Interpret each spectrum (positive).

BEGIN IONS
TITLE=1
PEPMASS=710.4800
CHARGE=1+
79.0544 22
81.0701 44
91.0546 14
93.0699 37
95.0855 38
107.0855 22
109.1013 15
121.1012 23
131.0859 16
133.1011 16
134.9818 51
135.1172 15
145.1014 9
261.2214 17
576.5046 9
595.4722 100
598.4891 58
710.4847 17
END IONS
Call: By mass alone: 145.1014 C11H13+, 135.1172 C10H15+, 133.1011 C10H13+, 131.0859 C10H11+, 121.1012 C9H13+, 109.1013 C8H13+, 107.0855 C8H11+, 95.0855 C7H11+, 93.0699 C7H9+, 91.0546 C7H7+, 81.0701 C6H9+, 79.0544 C6H7+. No formula scored well. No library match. RT 320 s.

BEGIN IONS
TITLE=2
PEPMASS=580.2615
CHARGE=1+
79.0545 9 C6H7+
81.0338 4
85.0286 35 C4H5O2+
87.0075 7 C3H3O3+
91.0543 14 C7H7+
93.0700 86 C7H9+
97.0286 16 C5H5O2+
99.0443 3
105.0182 27 C3H5O4+
105.0702 4 C8H9+
107.0856 100 C8H11+
109.0285 14 C6H5O2+
127.0391 32 C6H7O3+
135.1169 59 C10H15+
145.0496 14 C6H9O4+
159.0288 4
231.0497 3
580.2687 25
END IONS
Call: Ion C25H42NO14+, likely [M+NH4]+ of C25H38O14; structure open. RT 191 s.

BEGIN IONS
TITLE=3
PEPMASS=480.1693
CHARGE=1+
91.0543 29 C7H7+
93.0698 8 C7H9+
105.0334 9 C7H5O+
105.0699 8 C8H9+
119.0494 77 C8H7O+
137.0597 100 C8H9O2+
147.0440 35 C9H7O2+
149.0596 10 C9H9O2+
151.0759 51 C9H11O2+
161.0600 47 C10H9O2+
175.0755 31 C11H11O2+
179.0705 50 C10H11O3+
187.0752 20 C12H11O2+
193.0321 9 C10H9O2S+
193.0870 8
205.0869 41 C12H13O3+
309.1119 36 C19H17O4+ loss of C4H13NO4S
311.1288 8 C19H19O4+ loss of C4H11NO4S
END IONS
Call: Tentative composition C23H30NO8S+. RT 136 s.

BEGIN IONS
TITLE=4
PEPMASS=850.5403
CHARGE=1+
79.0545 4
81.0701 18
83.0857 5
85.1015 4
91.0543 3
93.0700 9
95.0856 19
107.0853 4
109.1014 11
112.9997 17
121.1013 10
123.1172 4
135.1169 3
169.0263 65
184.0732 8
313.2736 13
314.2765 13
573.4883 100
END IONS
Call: By mass alone: 121.1013 C9H13+, 109.1014 C8H13+, 95.0856 C7H11+, 93.0700 C7H9+, 81.0701 C6H9+. No formula scored well. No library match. RT 318 s.

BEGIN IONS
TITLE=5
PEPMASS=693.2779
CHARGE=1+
138.0926 1
166.0865 2
172.0386 2
172.1885 2
204.0657 22 C11H10NO3+
211.0696 1
255.1138 5 C15H15N2O2+
256.0967 2
259.1078 43 C14H15N2O3+
273.1227 2
283.1096 3
301.1181 95 C16H17N2O4+
319.1290 100 C16H19N2O5+
325.1189 5 C18H17N2O4+
337.1394 10 C16H21N2O6+
371.1237 3
373.1379 2
675.2719 3
END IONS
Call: Tentative composition C35H41N4O11+. RT 166 s.

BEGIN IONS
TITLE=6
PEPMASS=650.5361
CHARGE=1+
81.0702 8 C6H9+
93.0700 8 C7H9+
105.0697 6 C8H9+
219.1744 100 C15H23O+
275.2010 11 C18H27O2+
286.1434 5 C17H20NO3+
313.2715 35
337.2746 6 C21H37O3+
349.2361 22
399.0365 6
587.4677 60 C37H63O5+ loss of C2H9NO
END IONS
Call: Tentative composition C39H72NO6+. RT 386 s.

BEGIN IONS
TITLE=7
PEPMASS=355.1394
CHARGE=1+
93.0699 5 C7H9+
97.0649 5 C6H9O+
105.0701 26 C8H9+
107.0491 4 C7H7O+
107.0854 5 C8H11+
121.0647 28 C8H9O+
133.0646 19 C9H9O+
145.0650 8 C10H9O+
145.1012 31 C11H13+
158.0732 5
159.0805 12 C11H11O+ loss of C6H12O7
159.1173 17 C12H15+ loss of C5H8O8
173.0962 100 C12H13O+ loss of C5H10O7
187.1117 49 C13H15O+ loss of C4H8O7
197.0960 15 C14H13O+ loss of C3H10O7
205.1226 9 C13H17O2+ loss of C4H6O6
215.1069 50 C14H15O2+ loss of C3H8O6
233.1193 15
END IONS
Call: Ion C17H23O8+, likely [M+H]+ of C17H22O8; structure open. RT 202 s.

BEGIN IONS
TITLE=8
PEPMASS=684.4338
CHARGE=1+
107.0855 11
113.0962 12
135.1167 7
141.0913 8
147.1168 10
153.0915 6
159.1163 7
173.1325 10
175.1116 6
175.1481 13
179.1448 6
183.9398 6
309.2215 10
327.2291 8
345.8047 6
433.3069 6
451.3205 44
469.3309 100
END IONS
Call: Ion C36H62NO11+, likely [M+NH4]+ of C36H58O11; structure open. Some main peaks are unassigned, so the spectrum may be mixed. RT 177 s.

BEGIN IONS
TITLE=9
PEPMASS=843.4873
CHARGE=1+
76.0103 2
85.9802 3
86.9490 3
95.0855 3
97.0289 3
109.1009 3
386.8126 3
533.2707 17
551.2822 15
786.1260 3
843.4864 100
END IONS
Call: By mass alone: 109.1009 C8H13+, 97.0289 C5H5O2+, 95.0855 C7H11+. No formula scored well. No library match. RT 320 s.

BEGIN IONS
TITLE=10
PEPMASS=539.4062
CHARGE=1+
86.0966 34 C5H12N+
132.1020 46 C6H14NO2+
159.1165 3
199.1472 3
209.1323 12 C16H17+
211.1481 3
213.1642 6 C16H21+
214.1441 8 C11H20NO3+
225.1640 2
227.1432 8 C16H19O+
227.1792 3
319.2419 26
337.2525 50
422.3435 2
468.3476 100 C30H46NO3+ loss of H9NO3
486.3587 34 C30H48NO4+ loss of 2 H2O + NH3
504.3685 13 C30H50NO5+ loss of H2O + NH3
522.3779 6 C30H52NO6+ loss of NH3
END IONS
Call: Likely Leucocholic acid, CC(C)CC(NC(=O)CCC(C)C1CCC2C3C(O)CC4CC(O)CCC4(C)C3CC(O)C12C)C(=O)O or a close isomer (C30H51NO6, [M+NH4]+). Likely class: Steroids and steroid derivatives. RT 269 s.
Structure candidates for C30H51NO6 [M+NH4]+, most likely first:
  Leucocholic acid, CC(C)CC(NC(=O)CCC(C)C1CCC2C3C(O)CC4CC(O)CCC4(C)C3CC(O)C12C)C(=O)O (0.83)
  something else (0.17)

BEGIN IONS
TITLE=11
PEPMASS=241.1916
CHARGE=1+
97.0908 1
109.0648 15 C7H9O+ loss of C6H16N2O
109.1013 7 C8H13+ loss of C5H12N2O2
136.1120 2
137.0961 46 C9H13O+ loss of C4H12N2O
154.1227 100 C9H16NO+ loss of C4H9NO
178.1232 3
196.1333 94 C11H18NO2+ loss of C2H7N
END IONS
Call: Ion C13H25N2O2+, likely [M+H]+ of C13H24N2O2; structure open. RT 142 s.

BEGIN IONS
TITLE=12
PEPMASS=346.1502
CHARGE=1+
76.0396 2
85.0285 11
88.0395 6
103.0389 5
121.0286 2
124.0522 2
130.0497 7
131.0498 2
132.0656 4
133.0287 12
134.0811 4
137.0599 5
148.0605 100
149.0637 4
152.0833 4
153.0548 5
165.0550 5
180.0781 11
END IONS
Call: Tentative formulas, best first: C15H24NO8+ (score 0.89, explains 96%). If C15H24NO8+: main product ions: 165.0550 C9H9O3+, 153.0548 C8H9O3+, 137.0599 C8H9O2+, 133.0287 C8H5O2+, 103.0389 C4H7O3+, 85.0285 C4H5O2+. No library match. RT 32 s.

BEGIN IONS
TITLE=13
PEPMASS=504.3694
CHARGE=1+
86.0967 66 C5H12N+
132.1021 73 C6H14NO2+
147.1173 7 C11H15+
159.1173 5 C12H15+
168.1383 9 C10H18NO+
171.1174 6 C13H15+
199.1487 8 C15H19+
209.1325 24 C16H17+
213.1644 19 C16H21+
214.1437 7 C11H20NO3+
225.1631 5 C17H21+
227.1435 16 C16H19O+
237.1635 5 C18H21+
295.2039 6
319.2422 47
337.2525 90
468.3469 100 C30H46NO3+ loss of 2 H2O
486.3587 6 C30H48NO4+ loss of H2O
END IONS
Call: Likely Leucocholic acid, CC(C)CC(NC(=O)CCC(C)C1CCC2C3C(O)CC4CC(O)CCC4(C)C3CC(O)C12C)C(=O)O or a close isomer (C30H51NO6, [M+H-H2O]+). RT 269 s.

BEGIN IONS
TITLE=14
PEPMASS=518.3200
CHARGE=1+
86.0966 8 C5H12N+
86.8781 4
89.0599 19
104.1071 100 C5H14NO+
146.9819 16 C2H5NaO4P+
189.8300 4
239.1479 4
407.3356 17
438.3810 8
454.7663 5
459.2503 44 C21H41NaO7P+ loss of C3H9N
470.3914 5
518.3149 7
END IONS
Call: Probably LPC 16:0, C24H50NO7P, as [M+Na]+. RT 309 s.

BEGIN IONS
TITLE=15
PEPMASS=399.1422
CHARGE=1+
121.8661 1
132.9325 1
202.0602 11 C10H11NaO3+•
210.8744 1
210.9352 1
299.8113 1
399.1425 100 C20H24NaO7+ precursor
END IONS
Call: Ion C20H24NaO7+, likely [M+Na]+ of C20H24O7; structure open. RT 149 s.
Structure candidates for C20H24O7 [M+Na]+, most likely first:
  COc1cc(C(O)C(CO)Oc2ccc(C=CCO)cc2OC)ccc1O (0.44)
  something else (0.56)

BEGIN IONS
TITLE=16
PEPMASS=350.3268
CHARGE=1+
85.1013 25 C6H13+
89.0598 88
99.1172 1
107.0704 5 C4H11O3+
113.1326 2
133.0859 23
151.0966 100 C6H15O4+ loss of C13H29N
333.3001 15 C19H41O4+ loss of NH3
END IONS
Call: Tentatively 2-[2-(2-tridecoxyethoxy)ethoxy]ethanol, CCCCCCCCCCCCCOCCOCCOCCO or a related isomer (C19H40O4, [M+NH4]+). RT 331 s.
Structure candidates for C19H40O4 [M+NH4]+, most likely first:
  2-[2-(2-tridecoxyethoxy)ethoxy]ethanol, CCCCCCCCCCCCCOCCOCCOCCO (0.57)
  something else (0.43)

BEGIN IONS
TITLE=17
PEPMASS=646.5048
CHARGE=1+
79.0546 4 C6H7+
81.0701 16 C6H9+
91.0543 6 C7H7+
93.0699 13 C7H9+
95.0856 12 C7H11+
105.0697 5 C8H9+
107.0858 5 C8H11+
119.0854 6 C9H11+
131.0856 12 C10H11+
133.1013 11 C10H13+
135.1166 4 C10H15+
147.1170 5 C11H15+
185.1327 4 C14H17+
219.1746 100 C15H23O+
275.2008 18 C18H27O2+
337.2740 57 C21H37O3+
349.2392 10 C24H31NO+•
611.4675 45 C39H63O5+ loss of H2O + NH3
END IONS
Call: Tentative composition C39H68NO6+. RT 371 s.

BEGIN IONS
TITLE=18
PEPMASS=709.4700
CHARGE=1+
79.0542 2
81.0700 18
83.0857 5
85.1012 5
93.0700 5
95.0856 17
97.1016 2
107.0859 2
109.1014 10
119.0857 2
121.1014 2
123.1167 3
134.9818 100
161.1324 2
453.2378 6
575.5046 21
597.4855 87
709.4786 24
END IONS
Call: By mass alone: 109.1014 C8H13+, 95.0856 C7H11+, 93.0700 C7H9+, 85.1012 C6H13+, 83.0857 C6H11+, 81.0700 C6H9+. No formula scored well. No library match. RT 338 s.

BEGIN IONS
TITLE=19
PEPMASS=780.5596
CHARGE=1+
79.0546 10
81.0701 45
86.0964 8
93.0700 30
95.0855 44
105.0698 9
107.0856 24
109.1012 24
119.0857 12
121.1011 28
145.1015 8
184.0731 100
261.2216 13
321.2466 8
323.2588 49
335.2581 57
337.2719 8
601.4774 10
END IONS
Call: By mass alone: 145.1015 C11H13+, 121.1011 C9H13+, 119.0857 C9H11+, 109.1012 C8H13+, 107.0856 C8H11+, 105.0698 C8H9+, 95.0855 C7H11+, 93.0700 C7H9+, 86.0964 C5H12N+, 81.0701 C6H9+, 79.0546 C6H7+. No formula scored well. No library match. RT 372 s.

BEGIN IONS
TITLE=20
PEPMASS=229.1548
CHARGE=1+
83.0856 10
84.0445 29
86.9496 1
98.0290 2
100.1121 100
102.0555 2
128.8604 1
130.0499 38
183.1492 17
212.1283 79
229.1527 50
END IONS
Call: Mass differences fit NH3 to 212.1283, CH2O2 to 183.1492, C5H7NO3 to 100.1121. By mass alone: 130.0499 C5H8NO3+, 100.1121 C6H14N+, 84.0445 C4H6NO+, 83.0856 C6H11+. Often a marker: 84.0445 (glutamate or glutamine fragment); isomers are possible. No formula scored well. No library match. RT 92 s.

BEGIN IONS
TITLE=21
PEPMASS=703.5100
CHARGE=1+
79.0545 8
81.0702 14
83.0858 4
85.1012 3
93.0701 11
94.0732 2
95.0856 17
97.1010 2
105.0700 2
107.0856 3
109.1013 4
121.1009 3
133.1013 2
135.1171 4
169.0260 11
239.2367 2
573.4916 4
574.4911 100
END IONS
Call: Ion formula C38H73NO8P+; adduct and structure open. The selected precursor is its M+1 isotope peak. RT 370 s.

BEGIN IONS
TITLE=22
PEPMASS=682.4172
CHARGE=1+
83.0856 59 C6H11+
109.1010 22 C8H13+
137.0960 11 C9H13O+
147.1170 20 C11H15+
159.1185 7
179.1068 8 C11H15O2+
189.1275 29 C13H17O+
213.1284 7 C15H17O+
307.2063 10 C22H27O+
325.2162 49 C22H29O2+
339.2311 11 C23H31O2+
341.2115 6 C22H29O3+
343.2253 37
349.2161 21 C24H29O2+
367.2271 46 C24H31O3+
385.2370 100 C24H33O4+
403.2494 36 C24H35O5+
467.3164 31
END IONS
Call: Ion C36H60NO11+, likely [M+NH4]+ of C36H56O11; structure open. A better scan would help confirm this. RT 194 s.

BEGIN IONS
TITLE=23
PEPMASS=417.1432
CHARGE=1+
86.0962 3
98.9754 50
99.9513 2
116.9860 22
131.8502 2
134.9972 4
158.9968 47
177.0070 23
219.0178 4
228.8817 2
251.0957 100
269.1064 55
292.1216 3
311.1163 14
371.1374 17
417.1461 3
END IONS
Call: Reads as metal adduct ion. RT 135 s.

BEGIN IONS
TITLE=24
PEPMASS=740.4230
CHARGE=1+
95.0855 21 C7H11+
107.0860 6 C8H11+
113.0961 100 C7H13O+
119.0854 5 C9H11+
123.0801 8 C8H11O+
135.0802 19 C9H11O+
145.1011 5 C11H13+
149.0961 16 C10H13O+
167.1066 17 C10H15O2+
175.1123 6 C12H15O+
187.1117 5 C13H15O+
299.2016 6 C20H27O2+
449.9495 5
465.3018 26
483.3097 30 C30H43O5+
609.3422 9 C36H49O8+ loss of C2H13NO5
627.3582 8
645.3621 7 C36H53O10+ loss of C2H9NO3
END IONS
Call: Likely Arvenin II, CC(=O)OC(C)(C)CCC(=O)C(C)(O)C1C(O)CC2(C)C3CC=C4C(CC(OC5OC(CO)C(O)C(O)C5O)C(=O)C4(C)C)C3(C)C(=O)CC12C or a close isomer (C38H58O13, [M+NH4]+). RT 212 s.
Structure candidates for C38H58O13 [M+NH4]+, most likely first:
  Arvenin II, CC(=O)OC(C)(C)CCC(=O)C(C)(O)C1C(O)CC2(C)C3CC=C4C(CC(OC5OC(CO)C(O)C(O)C5O)C(=O)C4(C)C)C3(C)C(=O)CC12C (0.12)
  something else (0.88)

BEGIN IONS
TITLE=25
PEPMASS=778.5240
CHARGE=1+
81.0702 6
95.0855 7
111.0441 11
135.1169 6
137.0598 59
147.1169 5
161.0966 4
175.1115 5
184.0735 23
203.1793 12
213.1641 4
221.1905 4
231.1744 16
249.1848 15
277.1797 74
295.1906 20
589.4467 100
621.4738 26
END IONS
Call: By mass alone: 135.1169 C10H15+, 111.0441 C6H7O2+, 95.0855 C7H11+, 81.0702 C6H9+. No formula scored well. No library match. RT 343 s.

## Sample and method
Organism: Cucumis melo
MS platform: q-exactive
Run details: time: 45 days plant; treatment: seed bacterization with Bacillus subtilis 3610; material: stem
Project: Bacterized plants 2 - control and 3610
